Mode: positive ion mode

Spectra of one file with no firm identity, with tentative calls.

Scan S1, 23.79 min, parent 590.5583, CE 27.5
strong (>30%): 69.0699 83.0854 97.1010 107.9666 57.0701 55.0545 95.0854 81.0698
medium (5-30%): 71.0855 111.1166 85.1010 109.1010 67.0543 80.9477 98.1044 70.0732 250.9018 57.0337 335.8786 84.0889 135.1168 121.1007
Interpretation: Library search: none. Formula: undetermined. By mass alone: 135.1168 C10H15+, 111.1166 C8H15+, 109.1010 C8H13+, 97.1010 C7H13+, 95.0854 C7H11+, 85.1010 C6H13+, 83.0854 C6H11+, 81.0698 C6H9+, 71.0855 C5H11+, 69.0699 C5H9+, 67.0543 C5H7+, 57.0701 C4H9+, 57.0337 C3H5O+, 55.0545 C4H7+.

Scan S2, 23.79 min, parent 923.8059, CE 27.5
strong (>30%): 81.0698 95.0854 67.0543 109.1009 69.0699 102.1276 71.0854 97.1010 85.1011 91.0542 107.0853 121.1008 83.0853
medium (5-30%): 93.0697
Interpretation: Ion formula probably C58H108NaO6+.
Assigned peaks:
67.0543: C5H7+
69.0699: C5H9+
71.0854: C5H11+
81.0698: C6H9+
83.0853: C6H11+
85.1011: C6H13+
91.0542: C7H7+
93.0697: C7H9+
95.0854: C7H11+
97.1010: C7H13+
107.0853: C8H11+
109.1009: C8H13+

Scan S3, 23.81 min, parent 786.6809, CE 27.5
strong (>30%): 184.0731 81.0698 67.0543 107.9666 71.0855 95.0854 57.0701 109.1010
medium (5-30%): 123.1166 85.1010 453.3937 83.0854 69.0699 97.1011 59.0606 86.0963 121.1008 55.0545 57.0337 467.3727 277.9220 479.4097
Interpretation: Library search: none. Formula: undetermined. By mass alone: 109.1010 C8H13+, 97.1011 C7H13+, 95.0854 C7H11+, 86.0963 C5H12N+, 85.1010 C6H13+, 83.0854 C6H11+, 81.0698 C6H9+, 71.0855 C5H11+, 69.0699 C5H9+, 67.0543 C5H7+, 59.0606 C2H7N2+, 57.0701 C4H9+, 57.0337 C3H5O+, 55.0545 C4H7+.

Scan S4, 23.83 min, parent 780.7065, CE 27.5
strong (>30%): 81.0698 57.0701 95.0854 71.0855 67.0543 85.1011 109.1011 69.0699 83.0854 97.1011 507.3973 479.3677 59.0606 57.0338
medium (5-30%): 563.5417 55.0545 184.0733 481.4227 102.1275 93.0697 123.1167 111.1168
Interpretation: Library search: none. Formula: undetermined. By mass alone: 111.1168 C8H15+, 109.1011 C8H13+, 102.1275 C6H16N+, 97.1011 C7H13+, 95.0854 C7H11+, 93.0697 C7H9+, 85.1011 C6H13+, 83.0854 C6H11+, 81.0698 C6H9+, 71.0855 C5H11+, 69.0699 C5H9+, 67.0543 C5H7+, 59.0606 C2H7N2+, 57.0701 C4H9+, 57.0338 C3H5O+, 55.0545 C4H7+.

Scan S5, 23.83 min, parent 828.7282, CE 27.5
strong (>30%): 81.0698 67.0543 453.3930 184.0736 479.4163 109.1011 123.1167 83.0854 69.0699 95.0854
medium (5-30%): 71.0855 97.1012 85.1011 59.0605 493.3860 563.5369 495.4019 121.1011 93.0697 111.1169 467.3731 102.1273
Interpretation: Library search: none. Formula: undetermined. By mass alone: 111.1169 C8H15+, 109.1011 C8H13+, 102.1273 C6H16N+, 97.1012 C7H13+, 95.0854 C7H11+, 93.0697 C7H9+, 85.1011 C6H13+, 83.0854 C6H11+, 81.0698 C6H9+, 71.0855 C5H11+, 69.0699 C5H9+, 67.0543 C5H7+, 59.0605 C2H7N2+.

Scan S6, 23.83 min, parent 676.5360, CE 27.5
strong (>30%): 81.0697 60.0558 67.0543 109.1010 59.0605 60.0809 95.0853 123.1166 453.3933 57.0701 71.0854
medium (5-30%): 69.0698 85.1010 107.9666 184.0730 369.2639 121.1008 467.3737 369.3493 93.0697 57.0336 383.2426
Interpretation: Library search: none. Formula: undetermined. By mass alone: 109.1010 C8H13+, 95.0853 C7H11+, 93.0697 C7H9+, 85.1010 C6H13+, 81.0697 C6H9+, 71.0854 C5H11+, 69.0698 C5H9+, 67.0543 C5H7+, 60.0809 C3H10N+, 59.0605 C2H7N2+, 57.0701 C4H9+, 57.0336 C3H5O+.

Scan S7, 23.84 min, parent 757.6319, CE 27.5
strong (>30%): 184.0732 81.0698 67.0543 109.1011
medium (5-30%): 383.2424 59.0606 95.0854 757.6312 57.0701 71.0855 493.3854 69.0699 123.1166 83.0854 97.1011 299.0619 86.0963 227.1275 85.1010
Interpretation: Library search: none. Formula: undetermined. By mass alone: 109.1011 C8H13+, 97.1011 C7H13+, 95.0854 C7H11+, 86.0963 C5H12N+, 85.1010 C6H13+, 83.0854 C6H11+, 81.0698 C6H9+, 71.0855 C5H11+, 69.0699 C5H9+, 67.0543 C5H7+, 59.0606 C2H7N2+, 57.0701 C4H9+.

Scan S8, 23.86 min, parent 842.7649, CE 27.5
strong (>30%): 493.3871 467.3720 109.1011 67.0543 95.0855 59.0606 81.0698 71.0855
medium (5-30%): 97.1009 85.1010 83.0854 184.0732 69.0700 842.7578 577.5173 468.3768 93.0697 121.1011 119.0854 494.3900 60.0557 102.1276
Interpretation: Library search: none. Formula: undetermined. By mass alone: 119.0854 C9H11+, 109.1011 C8H13+, 102.1276 C6H16N+, 97.1009 C7H13+, 95.0855 C7H11+, 93.0697 C7H9+, 85.1010 C6H13+, 83.0854 C6H11+, 81.0698 C6H9+, 71.0855 C5H11+, 69.0700 C5H9+, 67.0543 C5H7+, 59.0606 C2H7N2+.

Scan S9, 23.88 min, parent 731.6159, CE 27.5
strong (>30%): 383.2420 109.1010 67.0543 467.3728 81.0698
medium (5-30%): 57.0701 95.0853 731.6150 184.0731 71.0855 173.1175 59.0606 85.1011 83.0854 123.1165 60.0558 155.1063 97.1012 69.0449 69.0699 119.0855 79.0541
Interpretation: The ion is C44H84NaO6+. Another ion of the same compound would help confirm this.
Assigned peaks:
57.0701: C4H9+
67.0543: C5H7+
69.0699: C5H9+
71.0855: C5H11+
79.0541: C6H7+
81.0698: C6H9+
83.0854: C6H11+
85.1011: C6H13+
95.0853: C7H11+
97.1012: C7H13+
109.1010: C8H13+
119.0855: C9H11+
155.1063: C9H15O2+
173.1175: C9H17O3+
467.3728: C28H51O5+
731.6150: C44H84NaO6+ (precursor)

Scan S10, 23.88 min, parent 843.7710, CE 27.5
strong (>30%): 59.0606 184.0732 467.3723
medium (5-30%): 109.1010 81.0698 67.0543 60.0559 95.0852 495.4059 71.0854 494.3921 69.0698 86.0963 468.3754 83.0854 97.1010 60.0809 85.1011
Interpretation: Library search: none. Formula: undetermined. By mass alone: 109.1010 C8H13+, 97.1010 C7H13+, 95.0852 C7H11+, 86.0963 C5H12N+, 85.1011 C6H13+, 83.0854 C6H11+, 81.0698 C6H9+, 71.0854 C5H11+, 69.0698 C5H9+, 67.0543 C5H7+, 60.0809 C3H10N+, 59.0606 C2H7N2+.

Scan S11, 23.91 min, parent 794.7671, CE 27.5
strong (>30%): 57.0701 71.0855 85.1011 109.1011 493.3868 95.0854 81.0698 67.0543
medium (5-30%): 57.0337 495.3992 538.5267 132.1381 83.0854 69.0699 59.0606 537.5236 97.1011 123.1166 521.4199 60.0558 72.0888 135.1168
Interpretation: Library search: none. Formula: undetermined. By mass alone: 135.1168 C10H15+, 132.1381 C7H18NO+, 109.1011 C8H13+, 97.1011 C7H13+, 95.0854 C7H11+, 85.1011 C6H13+, 83.0854 C6H11+, 81.0698 C6H9+, 71.0855 C5H11+, 69.0699 C5H9+, 67.0543 C5H7+, 59.0606 C2H7N2+, 57.0701 C4H9+, 57.0337 C3H5O+.

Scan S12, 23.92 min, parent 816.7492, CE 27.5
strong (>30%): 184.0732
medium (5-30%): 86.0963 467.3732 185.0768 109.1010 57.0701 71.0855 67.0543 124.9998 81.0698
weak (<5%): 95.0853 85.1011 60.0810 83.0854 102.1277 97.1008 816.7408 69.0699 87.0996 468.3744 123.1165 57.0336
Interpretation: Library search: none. Formula: undetermined. By mass alone: 109.1010 C8H13+, 86.0963 C5H12N+, 81.0698 C6H9+, 71.0855 C5H11+, 67.0543 C5H7+, 57.0701 C4H9+.

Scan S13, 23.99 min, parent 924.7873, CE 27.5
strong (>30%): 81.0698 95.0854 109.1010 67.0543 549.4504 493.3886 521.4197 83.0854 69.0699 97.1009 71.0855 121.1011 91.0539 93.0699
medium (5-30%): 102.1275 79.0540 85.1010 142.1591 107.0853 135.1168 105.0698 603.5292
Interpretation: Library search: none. Formula: undetermined. By mass alone: 142.1591 C9H20N+, 135.1168 C10H15+, 109.1010 C8H13+, 107.0853 C8H11+, 105.0698 C8H9+, 102.1275 C6H16N+, 97.1009 C7H13+, 95.0854 C7H11+, 93.0699 C7H9+, 91.0539 C7H7+, 85.1010 C6H13+, 83.0854 C6H11+, 81.0698 C6H9+, 79.0540 C6H7+, 71.0855 C5H11+, 69.0699 C5H9+, 67.0543 C5H7+.

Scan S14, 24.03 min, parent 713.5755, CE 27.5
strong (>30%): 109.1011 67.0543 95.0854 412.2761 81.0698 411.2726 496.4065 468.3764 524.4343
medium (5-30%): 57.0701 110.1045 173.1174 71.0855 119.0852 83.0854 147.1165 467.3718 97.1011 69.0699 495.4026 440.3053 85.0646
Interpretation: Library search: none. Formula: undetermined. By mass alone: 173.1174 C9H17O3+, 147.1165 C11H15+, 119.0852 C9H11+, 109.1011 C8H13+, 97.1011 C7H13+, 95.0854 C7H11+, 85.0646 C5H9O+, 83.0854 C6H11+, 81.0698 C6H9+, 71.0855 C5H11+, 69.0699 C5H9+, 67.0543 C5H7+, 57.0701 C4H9+.

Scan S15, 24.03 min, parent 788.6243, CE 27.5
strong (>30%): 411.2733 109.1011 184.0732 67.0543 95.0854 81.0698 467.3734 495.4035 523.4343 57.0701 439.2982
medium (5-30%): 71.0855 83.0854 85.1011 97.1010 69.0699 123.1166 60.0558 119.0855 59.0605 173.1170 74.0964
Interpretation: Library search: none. Formula: undetermined. By mass alone: 173.1170 C9H17O3+, 119.0855 C9H11+, 109.1011 C8H13+, 97.1010 C7H13+, 95.0854 C7H11+, 85.1011 C6H13+, 83.0854 C6H11+, 81.0698 C6H9+, 74.0964 C4H12N+, 71.0855 C5H11+, 69.0699 C5H9+, 67.0543 C5H7+, 59.0605 C2H7N2+, 57.0701 C4H9+.

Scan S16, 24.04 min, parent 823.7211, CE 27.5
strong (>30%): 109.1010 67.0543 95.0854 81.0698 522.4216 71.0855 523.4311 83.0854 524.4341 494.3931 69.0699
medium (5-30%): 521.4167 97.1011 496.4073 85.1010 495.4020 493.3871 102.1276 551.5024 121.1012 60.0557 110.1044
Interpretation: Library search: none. Formula: undetermined. By mass alone: 109.1010 C8H13+, 102.1276 C6H16N+, 97.1011 C7H13+, 95.0854 C7H11+, 85.1010 C6H13+, 83.0854 C6H11+, 81.0698 C6H9+, 71.0855 C5H11+, 69.0699 C5H9+, 67.0543 C5H7+.

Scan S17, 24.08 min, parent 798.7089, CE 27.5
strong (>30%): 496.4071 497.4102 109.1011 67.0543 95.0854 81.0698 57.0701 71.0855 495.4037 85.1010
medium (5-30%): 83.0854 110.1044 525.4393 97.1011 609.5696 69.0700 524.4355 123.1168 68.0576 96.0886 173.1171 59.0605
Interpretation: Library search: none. Formula: undetermined. By mass alone: 173.1171 C9H17O3+, 109.1011 C8H13+, 97.1011 C7H13+, 95.0854 C7H11+, 85.1010 C6H13+, 83.0854 C6H11+, 81.0698 C6H9+, 71.0855 C5H11+, 69.0700 C5H9+, 67.0543 C5H7+, 59.0605 C2H7N2+, 57.0701 C4H9+.

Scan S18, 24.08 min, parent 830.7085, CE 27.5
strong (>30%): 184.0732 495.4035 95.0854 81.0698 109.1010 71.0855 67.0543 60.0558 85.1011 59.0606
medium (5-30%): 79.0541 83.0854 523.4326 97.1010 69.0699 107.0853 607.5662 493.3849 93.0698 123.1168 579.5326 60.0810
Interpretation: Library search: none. Formula: undetermined. By mass alone: 109.1010 C8H13+, 107.0853 C8H11+, 97.1010 C7H13+, 95.0854 C7H11+, 93.0698 C7H9+, 85.1011 C6H13+, 83.0854 C6H11+, 81.0698 C6H9+, 79.0541 C6H7+, 71.0855 C5H11+, 69.0699 C5H9+, 67.0543 C5H7+, 60.0810 C3H10N+, 59.0606 C2H7N2+.

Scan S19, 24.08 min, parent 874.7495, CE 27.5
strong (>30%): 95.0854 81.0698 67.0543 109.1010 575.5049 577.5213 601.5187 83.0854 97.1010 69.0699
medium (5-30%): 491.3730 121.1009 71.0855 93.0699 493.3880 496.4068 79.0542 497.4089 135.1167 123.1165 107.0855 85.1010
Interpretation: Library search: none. Formula: undetermined. By mass alone: 135.1167 C10H15+, 109.1010 C8H13+, 107.0855 C8H11+, 97.1010 C7H13+, 95.0854 C7H11+, 93.0699 C7H9+, 85.1010 C6H13+, 83.0854 C6H11+, 81.0698 C6H9+, 79.0542 C6H7+, 71.0855 C5H11+, 69.0699 C5H9+, 67.0543 C5H7+.

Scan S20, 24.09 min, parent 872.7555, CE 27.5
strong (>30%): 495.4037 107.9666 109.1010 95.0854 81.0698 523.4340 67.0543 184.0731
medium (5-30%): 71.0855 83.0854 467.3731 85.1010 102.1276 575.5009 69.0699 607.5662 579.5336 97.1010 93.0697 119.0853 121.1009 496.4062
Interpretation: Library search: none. Formula: undetermined. By mass alone: 119.0853 C9H11+, 109.1010 C8H13+, 102.1276 C6H16N+, 97.1010 C7H13+, 95.0854 C7H11+, 93.0697 C7H9+, 85.1010 C6H13+, 83.0854 C6H11+, 81.0698 C6H9+, 71.0855 C5H11+, 69.0699 C5H9+, 67.0543 C5H7+.

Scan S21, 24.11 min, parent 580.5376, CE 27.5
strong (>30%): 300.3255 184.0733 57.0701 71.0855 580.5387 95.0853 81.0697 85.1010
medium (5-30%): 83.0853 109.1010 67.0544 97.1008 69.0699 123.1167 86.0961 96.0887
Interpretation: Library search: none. Formula: undetermined. By mass alone: 109.1010 C8H13+, 97.1008 C7H13+, 95.0853 C7H11+, 86.0961 C5H12N+, 85.1010 C6H13+, 83.0853 C6H11+, 81.0697 C6H9+, 71.0855 C5H11+, 69.0699 C5H9+, 67.0544 C5H7+, 57.0701 C4H9+.

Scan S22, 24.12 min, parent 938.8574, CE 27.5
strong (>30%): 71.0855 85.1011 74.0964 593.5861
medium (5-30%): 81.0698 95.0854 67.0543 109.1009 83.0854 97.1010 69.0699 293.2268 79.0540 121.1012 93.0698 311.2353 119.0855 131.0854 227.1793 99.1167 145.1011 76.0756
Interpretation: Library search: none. Formula: undetermined. By mass alone: 145.1011 C11H13+, 131.0854 C10H11+, 119.0855 C9H11+, 109.1009 C8H13+, 99.1167 C7H15+, 97.1010 C7H13+, 95.0854 C7H11+, 93.0698 C7H9+, 85.1011 C6H13+, 83.0854 C6H11+, 81.0698 C6H9+, 79.0540 C6H7+, 76.0756 C3H10NO+, 74.0964 C4H12N+, 71.0855 C5H11+, 69.0699 C5H9+, 67.0543 C5H7+.
